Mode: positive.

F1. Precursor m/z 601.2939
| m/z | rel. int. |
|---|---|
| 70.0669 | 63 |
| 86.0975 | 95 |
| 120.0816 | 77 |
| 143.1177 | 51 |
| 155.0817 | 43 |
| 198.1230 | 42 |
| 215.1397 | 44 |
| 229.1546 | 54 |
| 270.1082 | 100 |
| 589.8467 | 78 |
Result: By mass alone: 155.0817 C7H11N2O2+, 143.1177 C7H15N2O+. Formula: undetermined. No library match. It comes off at 4.1 min.

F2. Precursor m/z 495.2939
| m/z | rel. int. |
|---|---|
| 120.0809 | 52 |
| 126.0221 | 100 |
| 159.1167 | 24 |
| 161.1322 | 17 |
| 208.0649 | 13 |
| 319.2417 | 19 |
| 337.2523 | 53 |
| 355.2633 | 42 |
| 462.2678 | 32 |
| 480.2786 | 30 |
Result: By mass alone: 161.1322 C12H17+, 159.1167 C12H15+. Formula: undetermined. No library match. It comes off at 3.9 min.

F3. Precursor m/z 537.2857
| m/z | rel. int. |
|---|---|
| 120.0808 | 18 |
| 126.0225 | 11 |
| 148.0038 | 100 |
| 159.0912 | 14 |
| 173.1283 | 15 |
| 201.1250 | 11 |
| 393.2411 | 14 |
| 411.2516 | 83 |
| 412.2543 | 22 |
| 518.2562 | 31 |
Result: By mass alone: 173.1283 C8H17N2O2+, 159.0912 C10H11N2+. Formula: undetermined. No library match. It comes off at 4.0 min.

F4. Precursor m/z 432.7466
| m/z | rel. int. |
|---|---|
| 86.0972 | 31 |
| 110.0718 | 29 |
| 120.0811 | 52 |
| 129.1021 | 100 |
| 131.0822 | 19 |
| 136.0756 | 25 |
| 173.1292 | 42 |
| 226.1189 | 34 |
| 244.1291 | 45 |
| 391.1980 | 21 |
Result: By mass alone: 136.0756 C8H10NO+. Commonly read as 136.0756 (tyrosine immonium), though other structures fit. Formula: undetermined. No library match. It comes off at 3.8 min.

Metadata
Sample origin: Mus musculus
MS platform: impact
Method: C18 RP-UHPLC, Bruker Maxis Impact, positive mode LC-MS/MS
